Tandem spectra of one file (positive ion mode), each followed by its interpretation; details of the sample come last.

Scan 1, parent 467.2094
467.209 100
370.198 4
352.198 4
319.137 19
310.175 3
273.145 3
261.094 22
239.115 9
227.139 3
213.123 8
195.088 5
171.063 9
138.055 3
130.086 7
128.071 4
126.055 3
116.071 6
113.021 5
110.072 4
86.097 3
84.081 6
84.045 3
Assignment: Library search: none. Formula: undetermined. Low-mass fragments fit 138.055 C7H8NO2+, 126.055 C6H8NO2+, 116.071 C5H10NO2+, 110.072 C5H8N3+, 86.097 C5H12N+, 84.081 C5H10N+, 84.045 C4H6NO+. Often a marker: 110.072 (histidine immonium), 84.081 (lysine or pipecolate immonium); isomers are possible. Retention time: 148 s.

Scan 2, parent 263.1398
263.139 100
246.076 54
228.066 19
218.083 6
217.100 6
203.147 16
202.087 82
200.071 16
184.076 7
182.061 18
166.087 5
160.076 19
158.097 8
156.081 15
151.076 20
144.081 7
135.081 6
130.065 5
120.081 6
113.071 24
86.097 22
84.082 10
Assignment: Likely formula C14H18N2O3 ([M+H]+, ion C14H19N2O3+). Retention time: 149 s.
Peaks: m/z 263.139 precursor; m/z 202.087 C12H12NO2+ (loss of C2H7NO); m/z 200.071 C12H10NO2+ (loss of C2H9NO); m/z 184.076 C12H10NO+ (loss of C2H9NO2); m/z 182.061 C12H8NO+ (loss of C2H11NO2); m/z 166.087 C9H12NO2+ (loss of C5H7NO); m/z 160.076 C10H10NO+; m/z 158.097 C11H12N+; m/z 156.081 C11H10N+; m/z 151.076 C9H11O2+; m/z 144.081 C10H10N+; m/z 135.081 C9H11O+; m/z 130.065 C9H8N+; m/z 120.081 C8H10N+; m/z 113.071 C5H9N2O+; m/z 86.097 C5H12N+; m/z 84.082 C5H10N+

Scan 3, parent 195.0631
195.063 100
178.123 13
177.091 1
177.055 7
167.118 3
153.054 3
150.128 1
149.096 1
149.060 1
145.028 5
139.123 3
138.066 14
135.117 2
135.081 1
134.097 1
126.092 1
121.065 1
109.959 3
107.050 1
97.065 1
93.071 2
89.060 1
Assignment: Ion formula C8H12NaO4+; adduct and structure open. Another ion of the same compound would help confirm this. Retention time: 149 s.

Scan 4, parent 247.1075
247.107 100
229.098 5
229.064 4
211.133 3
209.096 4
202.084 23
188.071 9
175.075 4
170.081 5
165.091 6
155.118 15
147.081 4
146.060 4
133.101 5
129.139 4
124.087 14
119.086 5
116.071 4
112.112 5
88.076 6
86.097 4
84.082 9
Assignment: Tentative composition C13H15N2O3+. Retention time: 149 s.

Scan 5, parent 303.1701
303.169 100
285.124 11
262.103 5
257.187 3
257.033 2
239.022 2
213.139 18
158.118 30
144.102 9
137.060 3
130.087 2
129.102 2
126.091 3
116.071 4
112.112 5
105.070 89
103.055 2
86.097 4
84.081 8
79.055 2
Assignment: Tentative composition C17H23N2O3+. Retention time: 149 s.
Peaks: m/z 303.169 precursor; m/z 213.139 C14H17N2+ (loss of C3H6O3); m/z 158.118 C8H16NO2+; m/z 144.102 C7H14NO2+; m/z 116.071 C5H10NO2+; m/z 112.112 C7H14N+; m/z 105.070 C8H9+; m/z 86.097 C5H12N+; m/z 84.081 C5H10N+

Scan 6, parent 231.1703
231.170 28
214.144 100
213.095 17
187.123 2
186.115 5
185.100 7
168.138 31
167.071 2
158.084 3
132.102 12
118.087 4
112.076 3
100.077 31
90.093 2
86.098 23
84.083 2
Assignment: Likely formula C11H22N2O3 ([M+H]+, ion C11H23N2O3+). This scan alone may not settle the call. Retention time: 151 s.
Candidates for C11H22N2O3 [M+H]+, with the chance of each: 2-(5-aminopentanoylamino)-4-methylpentanoic acid, CC(C)CC(NC(=O)CCCCN)C(=O)O 0.25; 2-(5-aminopentanoylamino)-3-methylpentanoic acid, CCC(C)C(NC(=O)CCCCN)C(=O)O (in silico) 0.04; something else 0.71
Peaks: m/z 231.170 precursor; m/z 214.144 C11H20NO3+ (loss of NH3); m/z 168.138 C10H18NO+ (loss of CH5NO2); m/z 132.102 C6H14NO2+ (loss of C5H9NO); m/z 118.087 C5H12NO2+

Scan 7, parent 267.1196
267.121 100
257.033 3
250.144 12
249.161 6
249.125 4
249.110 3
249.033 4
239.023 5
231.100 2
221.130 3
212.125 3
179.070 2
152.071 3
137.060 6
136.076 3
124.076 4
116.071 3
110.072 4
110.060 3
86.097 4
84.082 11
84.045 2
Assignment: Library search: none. Formula: undetermined. Mass differences fit H2O to 249.110. Low-mass fragments fit 116.071 C5H10NO2+, 84.045 C4H6NO+. Often a marker: 84.045 (glutamate or glutamine fragment); isomers are possible. Retention time: 152 s.

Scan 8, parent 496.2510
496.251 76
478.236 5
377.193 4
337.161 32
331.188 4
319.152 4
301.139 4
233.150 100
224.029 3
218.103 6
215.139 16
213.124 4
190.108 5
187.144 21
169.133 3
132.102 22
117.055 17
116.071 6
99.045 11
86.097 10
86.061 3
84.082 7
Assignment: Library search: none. Tentative formulas, best first: C20H38N3O11+ 0.37. Low-mass fragments fit 132.102 C6H14NO2+, 117.055 C5H9O3+, 116.071 C5H10NO2+, 99.045 C5H7O2+, 86.097 C5H12N+, 84.082 C5H10N+. Retention time: 152 s.

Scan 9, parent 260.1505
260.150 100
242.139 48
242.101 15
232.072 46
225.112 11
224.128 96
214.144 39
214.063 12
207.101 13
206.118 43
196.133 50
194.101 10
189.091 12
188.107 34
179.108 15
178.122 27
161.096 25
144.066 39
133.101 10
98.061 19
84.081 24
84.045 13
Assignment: Tentative composition C12H22NO5+. Retention time: 153 s.
Peaks: m/z 260.150 precursor; m/z 242.139 C12H20NO4+ (loss of H2O); m/z 225.112 C12H17O4+ (loss of H2O + NH3); m/z 224.128 C12H18NO3+ (loss of 2 H2O); m/z 214.144 C11H20NO3+ (loss of CH2O2); m/z 207.101 C12H15O3+ (loss of 2 H2O + NH3); m/z 206.118 C12H16NO2+ (loss of 3 H2O); m/z 196.133 C11H18NO2+ (loss of CH2O2 + H2O); m/z 189.091 C12H13O2+ (loss of H9NO3); m/z 188.107 C12H14NO+ (loss of H8O4); m/z 179.108 C11H15O2+ (loss of CH7NO3); m/z 178.122 C11H16NO+ (loss of CH6O4); m/z 161.096 C11H13O+ (loss of CH9NO4); m/z 144.066 C6H10NO3+; m/z 133.101 C10H13+; m/z 98.061 C5H8NO+; m/z 84.081 C5H10N+; m/z 84.045 C4H6NO+

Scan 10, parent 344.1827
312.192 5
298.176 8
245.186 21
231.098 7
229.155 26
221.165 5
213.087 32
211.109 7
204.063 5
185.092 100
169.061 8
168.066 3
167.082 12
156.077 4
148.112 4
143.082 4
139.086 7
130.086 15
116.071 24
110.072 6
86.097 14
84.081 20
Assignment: Likely formula C15H25N3O6 ([M+H]+, ion C15H26N3O6+). Retention time: 154 s.
Peaks: m/z 298.176 C14H24N3O4+ (loss of CH2O2); m/z 245.186 C12H25N2O3+ (loss of C3HNO3); m/z 231.098 C9H15N2O5+; m/z 229.155 C11H21N2O3+; m/z 221.165 C13H21N2O+; m/z 213.087 C9H13N2O4+; m/z 211.109 C10H15N2O3+; m/z 185.092 C8H13N2O3+; m/z 169.061 C7H9N2O3+; m/z 167.082 C8H11N2O2+; m/z 143.082 C6H11N2O2+; m/z 139.086 C7H11N2O+; m/z 130.086 C6H12NO2+; m/z 116.071 C5H10NO2+; m/z 110.072 C5H8N3+; m/z 86.097 C5H12N+; m/z 84.081 C5H10N+

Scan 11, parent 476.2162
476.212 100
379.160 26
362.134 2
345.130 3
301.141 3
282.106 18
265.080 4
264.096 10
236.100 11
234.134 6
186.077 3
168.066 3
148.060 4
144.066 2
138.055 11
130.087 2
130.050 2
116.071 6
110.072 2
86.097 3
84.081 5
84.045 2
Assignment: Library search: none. Formula: undetermined. Low-mass fragments fit 168.066 C8H10NO3+, 144.066 C6H10NO3+, 130.087 C6H12NO2+, 130.050 C5H8NO3+, 116.071 C5H10NO2+, 86.097 C5H12N+, 84.081 C5H10N+, 84.045 C4H6NO+. Often a marker: 84.081 (lysine or pipecolate immonium); isomers are possible. Retention time: 154 s.

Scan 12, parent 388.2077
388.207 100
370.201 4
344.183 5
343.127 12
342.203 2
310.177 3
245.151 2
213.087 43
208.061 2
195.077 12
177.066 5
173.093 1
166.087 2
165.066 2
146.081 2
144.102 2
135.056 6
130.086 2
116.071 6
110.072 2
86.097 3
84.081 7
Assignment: Tentative composition C17H30N3O7+. Another ion of the same compound would help confirm this. Retention time: 154 s.
Peaks: m/z 388.207 precursor; m/z 344.183 C15H26N3O6+ (loss of C2H4O); m/z 310.177 C15H24N3O4+ (loss of C2H6O3); m/z 245.151 C11H21N2O4+; m/z 213.087 C9H13N2O4+; m/z 195.077 C9H11N2O3+; m/z 177.066 C9H9N2O2+; m/z 166.087 C9H12NO2+; m/z 165.066 C8H9N2O2+; m/z 146.081 C6H12NO3+; m/z 135.056 C7H7N2O+; m/z 130.086 C6H12NO2+; m/z 116.071 C5H10NO2+; m/z 110.072 C5H8N3+; m/z 86.097 C5H12N+; m/z 84.081 C5H10N+

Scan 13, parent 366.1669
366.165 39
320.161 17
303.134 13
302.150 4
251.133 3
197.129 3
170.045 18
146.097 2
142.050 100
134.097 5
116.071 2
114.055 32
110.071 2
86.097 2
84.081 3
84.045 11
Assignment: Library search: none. Tentative formulas, best first: C17H24N3O6+ 0.62. If right, neutral C17H23N3O6, [M+H]+. If C17H24N3O6+: fragment formulas: 320.161 C16H22N3O4+, 303.134 C16H19N2O4+, 170.045 C7H8NO4+, 142.050 C6H8NO3+, 134.097 C9H12N+, 114.055 C5H8NO2+, 84.045 C4H6NO+. Retention time: 154 s.

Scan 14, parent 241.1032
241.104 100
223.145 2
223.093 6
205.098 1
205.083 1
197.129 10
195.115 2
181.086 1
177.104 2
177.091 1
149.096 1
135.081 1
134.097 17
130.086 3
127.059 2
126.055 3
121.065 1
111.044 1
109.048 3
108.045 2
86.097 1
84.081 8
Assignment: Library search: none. Formula: undetermined. Mass differences fit H2O to 223.093. Retention time: 158 s.

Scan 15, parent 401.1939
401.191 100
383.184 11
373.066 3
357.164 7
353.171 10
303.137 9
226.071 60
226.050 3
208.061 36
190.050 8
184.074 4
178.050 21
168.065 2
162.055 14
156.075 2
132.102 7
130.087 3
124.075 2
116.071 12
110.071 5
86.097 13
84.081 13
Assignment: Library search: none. Formula: undetermined. Mass differences fit H2O to 383.184. Low-mass fragments fit 130.087 C6H12NO2+, 116.071 C5H10NO2+, 110.071 C5H8N3+, 86.097 C5H12N+, 84.081 C5H10N+. Often a marker: 84.081 (lysine or pipecolate immonium); isomers are possible. Retention time: 159 s.

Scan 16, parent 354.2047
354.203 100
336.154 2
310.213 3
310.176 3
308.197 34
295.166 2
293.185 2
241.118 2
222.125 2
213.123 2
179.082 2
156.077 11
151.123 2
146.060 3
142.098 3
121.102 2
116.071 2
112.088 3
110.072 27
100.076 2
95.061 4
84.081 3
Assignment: Likely formula C17H27N3O5 ([M+H]+, ion C17H28N3O5+). Retention time: 160 s.
Candidates for C17H27N3O5 [M+H]+, with the chance of each: O=C(O)CCCCCCCCCC(=O)NC(Cc1cnc[nH]1)C(=O)O (in silico) 0.19; something else 0.81
Peaks: m/z 354.203 precursor; m/z 310.213 C16H28N3O3+ (loss of CO2); m/z 310.176 C15H24N3O4+ (loss of C2H4O); m/z 308.197 C16H26N3O3+ (loss of CH2O2); m/z 295.166 C15H23N2O4+ (loss of C2H5NO); m/z 241.118 C11H17N2O4+; m/z 222.125 C11H16N3O2+; m/z 213.123 C10H17N2O3+; m/z 179.082 C9H11N2O2+; m/z 156.077 C6H10N3O2+; m/z 151.123 C9H15N2+; m/z 146.060 C9H8NO+; m/z 142.098 C6H12N3O+; m/z 121.102 C9H13+; m/z 116.071 C5H10NO2+; m/z 112.088 C5H10N3+; m/z 110.072 C5H8N3+; m/z 100.076 C5H10NO+; m/z 95.061 C5H7N2+; m/z 84.081 C5H10N+

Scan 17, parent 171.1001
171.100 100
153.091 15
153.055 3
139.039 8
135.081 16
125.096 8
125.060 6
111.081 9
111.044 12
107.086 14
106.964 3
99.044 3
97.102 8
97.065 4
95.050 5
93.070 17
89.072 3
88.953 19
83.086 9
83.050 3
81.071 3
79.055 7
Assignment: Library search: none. Formula: undetermined. Low-mass fragments fit 125.096 C8H13O+, 125.060 C7H9O2+, 111.081 C7H11O+, 111.044 C6H7O2+, 107.086 C8H11+, 99.044 C5H7O2+, 97.065 C6H9O+, 95.050 C6H7O+. Retention time: 161 s.

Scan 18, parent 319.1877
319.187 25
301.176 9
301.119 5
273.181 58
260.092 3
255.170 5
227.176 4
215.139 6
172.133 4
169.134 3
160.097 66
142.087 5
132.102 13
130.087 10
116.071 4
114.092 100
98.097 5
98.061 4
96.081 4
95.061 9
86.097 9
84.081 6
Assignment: Tentative composition C14H27N2O6+. Retention time: 161 s.
Peaks: m/z 319.187 precursor; m/z 301.176 C14H25N2O5+ (loss of H2O); m/z 273.181 C13H25N2O4+ (loss of CH2O2); m/z 255.170 C13H23N2O3+ (loss of CH2O2 + H2O); m/z 215.139 C10H19N2O3+; m/z 172.133 C9H18NO2+; m/z 160.097 C7H14NO3+; m/z 142.087 C7H12NO2+; m/z 132.102 C6H14NO2+; m/z 130.087 C6H12NO2+; m/z 114.092 C6H12NO+; m/z 98.097 C6H12N+; m/z 96.081 C6H10N+; m/z 95.061 C5H7N2+; m/z 86.097 C5H12N+; m/z 84.081 C5H10N+

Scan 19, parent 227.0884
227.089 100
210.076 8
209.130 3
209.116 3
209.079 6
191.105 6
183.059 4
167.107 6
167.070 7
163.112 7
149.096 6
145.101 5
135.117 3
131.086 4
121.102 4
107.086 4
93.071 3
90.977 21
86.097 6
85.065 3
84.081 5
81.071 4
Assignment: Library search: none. Formula: undetermined. Mass differences fit H2O to 209.079. Low-mass fragments fit 85.065 C5H9O+, 81.071 C6H9+. Retention time: 162 s.

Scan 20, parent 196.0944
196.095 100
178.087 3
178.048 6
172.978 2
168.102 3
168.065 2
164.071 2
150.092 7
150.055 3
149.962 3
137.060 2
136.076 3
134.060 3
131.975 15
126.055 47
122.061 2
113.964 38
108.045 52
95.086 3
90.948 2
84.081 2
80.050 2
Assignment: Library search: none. Formula: undetermined. Low-mass fragments fit 126.055 C6H8NO2+. Retention time: 162 s.

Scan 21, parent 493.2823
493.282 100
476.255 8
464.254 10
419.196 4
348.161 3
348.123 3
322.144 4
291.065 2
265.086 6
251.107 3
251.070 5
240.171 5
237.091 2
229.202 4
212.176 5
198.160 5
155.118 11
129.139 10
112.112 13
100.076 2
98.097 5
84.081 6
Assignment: [M+H]+ of C28H36N4O4; a weak lead is O=C1C2c3cc(ccc3OC2c2ccc(O)cc2)C2CC(O)=NCCCN1CCCCNCCCN2 or something close to it. Retention time: 163 s.
Candidates for C28H36N4O4 [M+H]+, with the chance of each: O=C1C2c3cc(ccc3OC2c2ccc(O)cc2)C2CC(O)=NCCCN1CCCCNCCCN2 0.42; O=C1CC2NCCCNCCCCN(CCCN1)C(=O)C1c3c(cccc32)OC1c1ccc(O)cc1 0.13; O=C1CC2NCCCNCCCCN(CCCN1)C(=O)C=Cc1ccc(O)c(c1)Oc1ccc2cc1 0.06; something else 0.39
Peaks: m/z 493.282 precursor; m/z 476.255 C28H34N3O4+ (loss of NH3); m/z 464.254 C27H34N3O4+ (loss of CH3N); m/z 419.196 C25H27N2O4+ (loss of C3H10N2); m/z 348.161 C22H22NO3+; m/z 348.123 C21H18NO4+; m/z 322.144 C20H20NO3+; m/z 291.065 C18H11O4+; m/z 265.086 C17H13O3+; m/z 251.107 C17H15O2+; m/z 251.070 C16H11O3+; m/z 240.171 C12H22N3O2+; m/z 237.091 C16H13O2+; m/z 229.202 C11H25N4O+; m/z 212.176 C11H22N3O+; m/z 198.160 C10H20N3O+; m/z 155.118 C8H15N2O+; m/z 129.139 C7H17N2+; m/z 112.112 C7H14N+; m/z 100.076 C5H10NO+; m/z 98.097 C6H12N+; m/z 84.081 C5H10N+

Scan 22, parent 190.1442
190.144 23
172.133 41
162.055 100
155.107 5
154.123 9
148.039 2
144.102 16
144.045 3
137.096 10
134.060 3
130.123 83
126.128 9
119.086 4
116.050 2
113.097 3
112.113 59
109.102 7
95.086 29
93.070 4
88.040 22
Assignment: Likely formula C9H19NO3 ([M+H]+, ion C9H20NO3+). Retention time: 166 s.
Candidates for C9H19NO3 [M+H]+, with the chance of each: CCCCCC(O)C(N)CC(=O)O (in silico) 0.12; CCCCC(O)CC(N)CC(=O)O (in silico) 0.05; something else 0.83
Peaks: m/z 190.144 precursor; m/z 172.133 C9H18NO2+ (loss of H2O); m/z 155.107 C9H15O2+ (loss of H2O + NH3); m/z 154.123 C9H16NO+ (loss of 2 H2O); m/z 144.102 C7H14NO2+ (loss of C2H6O); m/z 137.096 C9H13O+ (loss of 2 H2O + NH3); m/z 130.123 C7H16NO+ (loss of C2H4O2); m/z 126.128 C8H16N+ (loss of CH2O2 + H2O); m/z 119.086 C9H11+ (loss of H9NO3); m/z 112.113 C7H14N+ (loss of C2H6O3); m/z 109.102 C8H13+ (loss of CH7NO3); m/z 95.086 C7H11+ (loss of C2H9NO3); m/z 88.040 C3H6NO2+

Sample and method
Sample origin: Mus musculus
Instrument: Q Exactive
Study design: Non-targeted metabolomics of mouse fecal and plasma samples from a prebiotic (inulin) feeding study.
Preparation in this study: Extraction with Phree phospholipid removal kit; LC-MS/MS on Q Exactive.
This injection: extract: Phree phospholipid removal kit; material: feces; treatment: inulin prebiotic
Project: Plasma and Fecal Samples
Keywords: metabolomics, plasma
MassIVE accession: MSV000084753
